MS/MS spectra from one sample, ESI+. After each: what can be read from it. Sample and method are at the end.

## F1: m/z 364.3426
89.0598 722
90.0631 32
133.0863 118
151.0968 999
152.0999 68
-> [M+NH4]+ of C20H42O4; a weak lead is 2-[2-(2-tetradecoxyethoxy)ethoxy]ethanol, CCCCCCCCCCCCCCOCCOCCOCCO or something close to it. Confidence 0.52. tR 395 s.
Chance of each structure for C20H42O4 [M+NH4]+: 2-[2-(2-tetradecoxyethoxy)ethoxy]ethanol, CCCCCCCCCCCCCCOCCOCCOCCO, p=0.52; 2-[2-(2-tetradecan-2-yloxyethoxy)ethoxy]ethanol, CCCCCCCCCCCCC(C)OCCOCCOCCO, p=0.05; other, p=0.43

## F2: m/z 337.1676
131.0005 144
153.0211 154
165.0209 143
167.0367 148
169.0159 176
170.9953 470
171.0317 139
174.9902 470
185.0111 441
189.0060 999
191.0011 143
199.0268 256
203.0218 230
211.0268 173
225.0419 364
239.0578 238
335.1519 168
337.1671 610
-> Reads as metal adduct ion. Confidence 0.88. tR 395 s.

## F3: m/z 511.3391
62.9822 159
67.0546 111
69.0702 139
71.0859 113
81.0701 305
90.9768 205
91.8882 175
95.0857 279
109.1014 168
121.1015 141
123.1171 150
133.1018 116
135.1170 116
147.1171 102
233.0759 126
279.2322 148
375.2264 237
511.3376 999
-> Best ion formula, uncertain: C30H48NaO5+. Another ion of the same compound would help confirm this. Confidence 0.81. tR 396 s.

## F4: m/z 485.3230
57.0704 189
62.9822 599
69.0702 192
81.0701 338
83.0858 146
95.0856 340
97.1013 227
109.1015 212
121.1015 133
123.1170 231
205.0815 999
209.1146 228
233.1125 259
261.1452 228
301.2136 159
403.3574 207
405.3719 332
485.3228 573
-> Low-mass fragments fit 123.1170 C9H15+, 109.1015 C8H13+, 97.1013 C7H13+, 95.0856 C7H11+, 81.0701 C6H9+. tR 397 s.

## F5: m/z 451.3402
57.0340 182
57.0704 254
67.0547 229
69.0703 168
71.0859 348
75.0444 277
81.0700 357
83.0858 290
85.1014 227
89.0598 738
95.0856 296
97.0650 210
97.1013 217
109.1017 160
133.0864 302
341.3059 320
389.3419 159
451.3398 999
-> Low-mass fragments fit 133.0864 C6H13O3+, 95.0856 C7H11+, 89.0598 C4H9O2+, 81.0700 C6H9+, 71.0859 C5H11+. Possible markers: 133.0864 (polyethylene glycol unit), 89.0598 (polyethylene glycol unit). tR 398 s.

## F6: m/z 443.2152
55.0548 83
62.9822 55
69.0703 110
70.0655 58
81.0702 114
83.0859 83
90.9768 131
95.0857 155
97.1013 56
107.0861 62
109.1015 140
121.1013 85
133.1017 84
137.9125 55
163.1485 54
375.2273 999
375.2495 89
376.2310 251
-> Low-mass fragments fit 121.1013 C9H13+, 109.1015 C8H13+, 95.0857 C7H11+, 81.0702 C6H9+, 69.0703 C5H9+. tR 398 s.

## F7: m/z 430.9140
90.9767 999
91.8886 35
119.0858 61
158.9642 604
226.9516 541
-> Probably not a sample metabolite as such: salt cluster ion, C6H6O12Na7+. Confidence 0.84. tR 399 s.

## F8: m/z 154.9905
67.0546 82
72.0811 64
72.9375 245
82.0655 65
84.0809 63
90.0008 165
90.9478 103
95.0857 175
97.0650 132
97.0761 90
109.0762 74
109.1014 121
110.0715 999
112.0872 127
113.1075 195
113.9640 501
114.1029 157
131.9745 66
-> Probably not a sample metabolite as such: iron adduct ion, FeC4H7N2O+. A better scan would help confirm this. Confidence 0.95. tR 400 s.

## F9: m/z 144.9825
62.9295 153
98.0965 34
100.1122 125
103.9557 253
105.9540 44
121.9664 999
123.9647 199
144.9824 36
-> Reads as inorganic or metal-containing ion. Confidence 0.80. tR 402 s.

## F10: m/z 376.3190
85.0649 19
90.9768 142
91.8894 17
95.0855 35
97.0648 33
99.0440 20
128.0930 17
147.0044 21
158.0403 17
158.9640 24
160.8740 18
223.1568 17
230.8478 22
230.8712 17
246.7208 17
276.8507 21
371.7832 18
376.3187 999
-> The ion is C22H43NNaO2+. Another ion of the same compound would help confirm this. tR 402 s.

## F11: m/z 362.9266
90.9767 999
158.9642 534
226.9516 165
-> Probably not a sample metabolite as such: salt cluster ion, C5H5O10Na6+. Confidence 0.94. tR 403 s.

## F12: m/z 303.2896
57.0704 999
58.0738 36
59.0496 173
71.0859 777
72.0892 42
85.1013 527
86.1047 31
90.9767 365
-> [M+H]+ of C18H38O3; a weak lead is 1-(1-dodecoxypropan-2-yloxy)propan-2-ol, CCCCCCCCCCCCOCC(C)OCC(C)O or something close to it. Class: Organooxygen compounds. Confidence 0.53. tR 404 s.
Chance of each structure for C18H38O3 [M+H]+: 1-(1-dodecoxypropan-2-yloxy)propan-2-ol, CCCCCCCCCCCCOCC(C)OCC(C)O, p=0.53; 2-(2-dodecoxypropoxy)propan-1-ol, CCCCCCCCCCCCOC(C)COC(C)CO, p=0.08; 2-(2-tetradecoxyethoxy)ethanol, CCCCCCCCCCCCCCOCCOCCO, p=0.03; other, p=0.36

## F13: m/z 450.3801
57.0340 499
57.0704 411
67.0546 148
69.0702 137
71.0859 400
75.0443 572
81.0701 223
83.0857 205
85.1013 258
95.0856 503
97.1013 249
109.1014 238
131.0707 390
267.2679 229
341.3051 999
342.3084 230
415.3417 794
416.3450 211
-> [M+NH4]+ of C24H48O6; a weak lead is 3-(2,3-Dihydroxypropoxy)-2-hydroxypropyl stearate, CCCCCCCCCCCCCCCCCC(=O)OCC(O)COCC(O)CO or something close to it. Class: Glycerolipids. Confidence 0.53. tR 404 s.
Chance of each structure for C24H48O6 [M+NH4]+: 3-(2,3-Dihydroxypropoxy)-2-hydroxypropyl stearate, CCCCCCCCCCCCCCCCCC(=O)OCC(O)COCC(O)CO, p=0.53; CCCCCCCCCCCCCCCCCC(=O)OC(CO)COCC(O)CO, p=0.09; CC(C)CCCCCCCCCCCCCCC(=O)OCC(O)COCC(O)CO, p=0.05; [2-(2,3-dihydroxypropoxy)-3-hydroxypropyl] octadecanoate, CCCCCCCCCCCCCCCCCC(=O)OCC(CO)OCC(O)CO, p=0.03; other, p=0.30

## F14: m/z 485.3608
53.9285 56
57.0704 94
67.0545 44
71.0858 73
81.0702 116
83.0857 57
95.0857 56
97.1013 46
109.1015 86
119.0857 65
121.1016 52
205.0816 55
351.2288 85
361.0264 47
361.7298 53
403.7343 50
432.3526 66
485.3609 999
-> [M+Na]+ of C29H50O4; a weak lead is Cc1c(C)c2c(c(C)c1O)CCC(C)(CCCC(C)CCCC(C)(O)CCCC(C)(C)O)O2 or something close to it. Another ion of the same compound would help confirm this. Confidence 0.52. tR 406 s.

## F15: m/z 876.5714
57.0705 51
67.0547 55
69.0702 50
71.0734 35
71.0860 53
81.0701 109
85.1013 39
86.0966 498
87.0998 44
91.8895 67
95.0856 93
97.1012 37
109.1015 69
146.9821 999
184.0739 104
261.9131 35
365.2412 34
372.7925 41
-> Low-mass fragments fit 109.1015 C8H13+, 95.0856 C7H11+, 86.0966 C5H12N+, 81.0701 C6H9+, 67.0547 C5H7+. tR 407 s.

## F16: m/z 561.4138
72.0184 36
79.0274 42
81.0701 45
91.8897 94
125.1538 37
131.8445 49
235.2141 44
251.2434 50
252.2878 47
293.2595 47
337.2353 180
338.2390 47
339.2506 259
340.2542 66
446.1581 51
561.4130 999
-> Best ion formula, uncertain: C32H58NaO6+. A better scan would help confirm this. tR 407 s.

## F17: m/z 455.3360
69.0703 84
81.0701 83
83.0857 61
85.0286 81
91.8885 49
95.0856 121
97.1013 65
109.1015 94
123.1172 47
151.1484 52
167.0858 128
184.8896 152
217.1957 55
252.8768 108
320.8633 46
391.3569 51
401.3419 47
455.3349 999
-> Best ion formula, uncertain: C24H48NaO6+. A better scan would help confirm this. Confidence 0.67. tR 409 s.

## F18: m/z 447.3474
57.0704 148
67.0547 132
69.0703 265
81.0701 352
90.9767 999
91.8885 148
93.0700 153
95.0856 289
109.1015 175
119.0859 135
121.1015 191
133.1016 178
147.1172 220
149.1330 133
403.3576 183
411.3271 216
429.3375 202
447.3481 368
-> Fragments: 95.0856 C7H11+, 81.0701 C6H9+. Best ion formula, uncertain: C28H47O4+. Confidence 0.89. tR 409 s.

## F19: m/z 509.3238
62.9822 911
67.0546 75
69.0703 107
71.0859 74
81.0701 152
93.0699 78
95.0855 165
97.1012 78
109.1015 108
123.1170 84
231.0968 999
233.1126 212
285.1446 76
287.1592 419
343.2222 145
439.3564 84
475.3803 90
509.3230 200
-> Best ion formula, uncertain: C30H46NaO5+. Another ion of the same compound would help confirm this. Some main peaks are unassigned, so the spectrum may be mixed. tR 409 s.

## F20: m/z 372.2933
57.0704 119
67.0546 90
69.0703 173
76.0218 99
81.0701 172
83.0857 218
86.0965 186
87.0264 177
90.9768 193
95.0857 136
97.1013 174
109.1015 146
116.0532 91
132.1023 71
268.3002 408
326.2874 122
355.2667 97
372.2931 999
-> Assigned ions: 268.3002 C18H38N+, 83.0857 C6H11+. Likely formula C21H41NO2S ([M+H]+, ion C21H42NO2S+). Confidence 0.79. tR 410 s.
Chance of each structure for C21H41NO2S [M+H]+: CCCCCCCCCCCCCCCCCC1NC(C(=O)O)CS1 (in silico), p=0.18; 2-(octadec-9-enylamino)-3-sulfanylpropanoic acid, CCCCCCCCC=CCCCCCCCCNC(CS)C(=O)O, p=0.05; other, p=0.77

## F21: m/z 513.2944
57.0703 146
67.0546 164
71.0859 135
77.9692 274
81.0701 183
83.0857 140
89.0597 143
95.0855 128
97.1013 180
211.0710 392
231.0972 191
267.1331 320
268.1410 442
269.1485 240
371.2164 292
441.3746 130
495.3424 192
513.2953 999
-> Low-mass fragments fit 97.1013 C7H13+, 89.0597 C4H9O2+, 81.0701 C6H9+, 67.0546 C5H7+, 57.0703 C4H9+. Possible markers: 89.0597 (polyethylene glycol unit). tR 410 s.

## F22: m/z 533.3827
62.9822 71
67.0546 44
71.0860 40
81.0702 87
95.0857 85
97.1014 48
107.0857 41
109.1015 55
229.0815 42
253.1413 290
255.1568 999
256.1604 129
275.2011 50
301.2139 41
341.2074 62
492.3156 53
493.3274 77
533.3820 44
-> Low-mass fragments fit 109.1015 C8H13+, 95.0857 C7H11+, 81.0702 C6H9+. tR 410 s.

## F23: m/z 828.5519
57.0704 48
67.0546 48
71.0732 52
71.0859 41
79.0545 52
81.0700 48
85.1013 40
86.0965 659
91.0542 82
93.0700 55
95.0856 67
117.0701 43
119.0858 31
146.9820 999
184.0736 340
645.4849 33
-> Probably PC 38:6, C46H80NO8P, as [M+Na]+. Confidence 0.81. tR 411 s.

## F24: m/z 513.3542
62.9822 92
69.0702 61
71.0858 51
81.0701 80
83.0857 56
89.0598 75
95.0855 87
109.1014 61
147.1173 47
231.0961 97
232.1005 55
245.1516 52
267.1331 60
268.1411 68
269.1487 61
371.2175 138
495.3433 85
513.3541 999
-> Best ion formula, uncertain: C27H49N2O7+. A better scan would help confirm this. Confidence 0.78. tR 411 s.

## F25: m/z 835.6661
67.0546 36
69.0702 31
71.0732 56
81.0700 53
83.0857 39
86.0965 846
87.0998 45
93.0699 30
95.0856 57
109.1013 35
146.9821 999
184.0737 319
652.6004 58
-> Best ion formula, uncertain: C47H93N2NaO6P+. Confidence 0.65. tR 412 s.

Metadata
Source: Homo sapiens
Acquired on: Q Exactive
Study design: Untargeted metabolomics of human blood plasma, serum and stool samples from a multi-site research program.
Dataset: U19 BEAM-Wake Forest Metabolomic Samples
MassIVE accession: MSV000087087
